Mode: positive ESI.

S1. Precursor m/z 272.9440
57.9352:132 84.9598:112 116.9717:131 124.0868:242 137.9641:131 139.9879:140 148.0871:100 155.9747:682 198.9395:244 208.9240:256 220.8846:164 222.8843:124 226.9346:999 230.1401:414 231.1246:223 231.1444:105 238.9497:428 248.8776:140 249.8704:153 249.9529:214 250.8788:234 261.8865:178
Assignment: Likely inorganic or metal-containing ion. (p = 0.80). tR 493 s.

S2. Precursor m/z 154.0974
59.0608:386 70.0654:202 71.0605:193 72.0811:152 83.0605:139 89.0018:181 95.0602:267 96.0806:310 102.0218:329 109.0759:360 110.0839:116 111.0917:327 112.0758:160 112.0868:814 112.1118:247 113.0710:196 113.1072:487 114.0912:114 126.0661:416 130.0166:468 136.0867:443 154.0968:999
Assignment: C7H12N3O+; most likely C7H11N3O as [M+H]+. No structure assigned. (p = 0.82). tR 489 s.
Chance of each structure for C7H11N3O [M+H]+: 0.17 N-Acetylhistamine, CC(=O)NCCc1c[nH]cn1; 0.83 other
Peak assignments: 154.0968 = precursor; 136.0867 = C7H10N3+ (H2O lost); 126.0661 = C5H8N3O+ (C2H4 lost); 114.0912 = C6H12NO+ (CN2 lost); 113.0710 = C5H9N2O+ (C2H3N lost); 112.0868 = C5H10N3+ (C2H2O lost); 112.0758 = C6H10NO+ (CH2N2 lost); 111.0917 = C6H11N2+ (HNCO lost); 109.0759 = C6H9N2+ (CH3NO lost); 96.0806 = C6H10N+ (CH2N2O lost); 95.0602 = C5H7N2+ (C2H5NO lost); 83.0605 = C4H7N2+ (C3H5NO lost); 72.0811 = C4H10N+ (C3H2N2O lost); 71.0605 = C3H7N2+ (C4H5NO lost); 70.0654 = C4H8N+ (C3H4N2O lost); 59.0608 = C2H7N2+ (C5H5NO lost)

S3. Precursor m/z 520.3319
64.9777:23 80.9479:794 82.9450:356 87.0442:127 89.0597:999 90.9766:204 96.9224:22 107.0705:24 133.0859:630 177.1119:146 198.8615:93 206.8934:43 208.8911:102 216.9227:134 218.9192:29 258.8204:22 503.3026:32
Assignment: Likely undecaethylene glycol, OCCOCCOCCOCCOCCOCCOCCOCCOCCOCCOCCO or a close isomer (C22H46O12, [M+NH4]+). Class: Organooxygen compounds. (p = 0.86). tR 491 s.
Chance of each structure for C22H46O12 [M+NH4]+: 0.39 undecaethylene glycol, OCCOCCOCCOCCOCCOCCOCCOCCOCCOCCOCCO; 0.61 other
Peak assignments: 177.1119 = C8H17O4+; 133.0859 = C6H13O3+; 89.0597 = C4H9O2+; 87.0442 = C4H7O2+

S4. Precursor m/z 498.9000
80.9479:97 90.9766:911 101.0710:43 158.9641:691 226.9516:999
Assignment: Reads as salt cluster ion (C7H3O10F6Na6+). (p = 0.96). tR 492 s.

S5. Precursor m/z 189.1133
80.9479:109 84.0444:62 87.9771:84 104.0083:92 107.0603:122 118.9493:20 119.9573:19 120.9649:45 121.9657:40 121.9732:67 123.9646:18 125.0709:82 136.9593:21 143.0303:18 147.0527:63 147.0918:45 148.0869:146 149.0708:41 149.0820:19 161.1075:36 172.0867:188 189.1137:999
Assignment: Tentative composition C10H13N4+. tR 489 s.

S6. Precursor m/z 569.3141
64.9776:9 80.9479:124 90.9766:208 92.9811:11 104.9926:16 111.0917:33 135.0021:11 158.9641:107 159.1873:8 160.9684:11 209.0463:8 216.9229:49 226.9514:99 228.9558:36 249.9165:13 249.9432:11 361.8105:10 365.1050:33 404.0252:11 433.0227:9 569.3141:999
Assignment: The ion is C24H50NaO13+. Another ion of the same compound would help confirm this. tR 492 s.

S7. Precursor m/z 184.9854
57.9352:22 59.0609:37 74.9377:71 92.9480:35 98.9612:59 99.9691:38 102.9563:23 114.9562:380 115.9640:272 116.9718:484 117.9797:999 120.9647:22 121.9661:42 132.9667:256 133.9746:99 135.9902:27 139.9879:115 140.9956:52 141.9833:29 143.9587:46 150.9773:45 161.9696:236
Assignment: Likely inorganic or metal-containing ion. (p = 0.80). tR 489 s.

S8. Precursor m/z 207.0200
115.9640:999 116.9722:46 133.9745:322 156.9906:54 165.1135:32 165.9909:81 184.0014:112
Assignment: Likely inorganic or metal-containing ion. This scan alone may not settle the call. (p = 0.78). tR 493 s.

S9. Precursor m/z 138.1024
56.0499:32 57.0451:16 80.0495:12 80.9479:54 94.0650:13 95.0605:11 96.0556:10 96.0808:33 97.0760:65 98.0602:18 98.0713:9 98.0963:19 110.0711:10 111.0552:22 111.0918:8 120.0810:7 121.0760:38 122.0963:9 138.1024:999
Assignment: Tentative composition C7H12N3+. (p = 0.80). tR 486 s.
Peak assignments: 138.1024 = precursor; 121.0760 = C7H9N2+ (NH3 lost); 111.0918 = C6H11N2+ (HCN lost); 110.0711 = C5H8N3+ (C2H4 lost); 98.0963 = C6H12N+ (CN2 lost); 98.0713 = C4H8N3+ (C3H4 lost); 97.0760 = C5H9N2+ (C2H3N lost); 96.0808 = C6H10N+ (CH2N2 lost); 96.0556 = C4H6N3+ (C3H6 lost); 95.0605 = C5H7N2+ (C2H5N lost); 94.0650 = C6H8N+ (CH4N2 lost); 80.0495 = C5H6N+ (C2H6N2 lost); 57.0451 = C2H5N2+ (C5H7N lost); 56.0499 = C3H6N+ (C4H6N2 lost)

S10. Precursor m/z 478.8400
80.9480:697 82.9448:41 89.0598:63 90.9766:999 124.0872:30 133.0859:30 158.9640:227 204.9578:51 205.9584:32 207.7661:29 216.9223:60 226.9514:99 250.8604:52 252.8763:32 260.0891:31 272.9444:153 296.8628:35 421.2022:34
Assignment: Likely inorganic or metal-containing ion. (p = 0.80). tR 493 s.

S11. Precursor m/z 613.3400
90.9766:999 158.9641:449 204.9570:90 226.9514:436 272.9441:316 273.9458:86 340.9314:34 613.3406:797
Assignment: Tentative composition C26H54NaO14+. Another ion of the same compound would help confirm this. Some main peaks are unassigned, so the spectrum may be mixed. tR 492 s.

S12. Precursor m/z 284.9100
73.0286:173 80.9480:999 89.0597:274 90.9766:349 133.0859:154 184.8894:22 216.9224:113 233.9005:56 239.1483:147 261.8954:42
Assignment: Likely inorganic or metal-containing ion. (p = 0.80). tR 485 s.

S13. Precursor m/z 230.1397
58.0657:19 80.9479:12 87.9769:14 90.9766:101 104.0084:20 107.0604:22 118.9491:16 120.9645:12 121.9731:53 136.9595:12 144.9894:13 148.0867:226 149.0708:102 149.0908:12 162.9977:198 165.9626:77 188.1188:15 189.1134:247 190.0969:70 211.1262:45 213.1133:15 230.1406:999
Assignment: Tentative composition C12H16N5+. tR 485 s.

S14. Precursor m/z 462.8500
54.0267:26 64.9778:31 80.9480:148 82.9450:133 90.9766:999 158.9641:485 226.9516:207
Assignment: Reads as salt cluster ion (C4H8O10Cl2Na6K+). (p = 0.87). tR 483 s.

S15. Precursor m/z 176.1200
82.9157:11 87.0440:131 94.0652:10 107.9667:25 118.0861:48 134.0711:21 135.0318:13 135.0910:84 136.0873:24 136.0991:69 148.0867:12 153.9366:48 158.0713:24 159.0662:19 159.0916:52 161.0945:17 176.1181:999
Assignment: Tentative composition C10H14N3+. tR 484 s.

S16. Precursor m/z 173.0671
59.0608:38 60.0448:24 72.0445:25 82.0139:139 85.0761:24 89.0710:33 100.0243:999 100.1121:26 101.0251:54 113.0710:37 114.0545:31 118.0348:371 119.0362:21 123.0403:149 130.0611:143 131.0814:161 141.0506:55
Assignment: Precursor loses HNCO to 130.0611. tR 490 s.

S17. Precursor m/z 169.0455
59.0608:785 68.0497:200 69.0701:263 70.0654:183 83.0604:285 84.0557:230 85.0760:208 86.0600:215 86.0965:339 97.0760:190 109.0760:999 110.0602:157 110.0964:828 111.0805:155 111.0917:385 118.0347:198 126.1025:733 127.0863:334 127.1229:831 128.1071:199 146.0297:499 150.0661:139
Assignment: Fragments with one fitting formula: 69.0701 C5H9+. tR 491 s.

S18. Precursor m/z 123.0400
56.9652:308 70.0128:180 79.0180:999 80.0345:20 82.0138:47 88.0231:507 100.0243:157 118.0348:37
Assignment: Reads as magnesium adduct ion (MgC4H7N2O+). This scan alone may not settle the call. (p = 0.70). tR 493 s.

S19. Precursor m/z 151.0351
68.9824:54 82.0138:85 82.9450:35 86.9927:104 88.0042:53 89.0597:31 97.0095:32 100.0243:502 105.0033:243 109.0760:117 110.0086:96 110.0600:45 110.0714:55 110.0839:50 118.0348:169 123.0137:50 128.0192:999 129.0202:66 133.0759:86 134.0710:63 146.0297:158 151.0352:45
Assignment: Reads as magnesium adduct ion (MgC5H7N2O2+). (p = 0.81). tR 489 s.

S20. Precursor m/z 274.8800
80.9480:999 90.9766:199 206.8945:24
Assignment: Likely inorganic or metal-containing ion. (p = 0.80). tR 488 s.

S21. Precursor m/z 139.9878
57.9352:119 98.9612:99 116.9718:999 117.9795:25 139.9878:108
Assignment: Reads as nickel adduct ion (NiC4H6N2+). (p = 0.60). tR 493 s.

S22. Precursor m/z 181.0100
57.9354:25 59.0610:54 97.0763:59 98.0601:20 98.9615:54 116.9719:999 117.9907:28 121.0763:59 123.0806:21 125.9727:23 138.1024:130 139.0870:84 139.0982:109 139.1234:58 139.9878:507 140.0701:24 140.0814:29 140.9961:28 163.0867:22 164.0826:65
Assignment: Likely inorganic or metal-containing ion. This scan alone may not settle the call. (p = 0.78). tR 487 s.

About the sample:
Source given for the study: environmental samples
Instrument: Q Exactive
Preparation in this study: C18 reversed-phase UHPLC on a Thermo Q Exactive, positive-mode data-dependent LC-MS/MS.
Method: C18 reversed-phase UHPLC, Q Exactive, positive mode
Project: EMP 500 Metabolomics
Keywords: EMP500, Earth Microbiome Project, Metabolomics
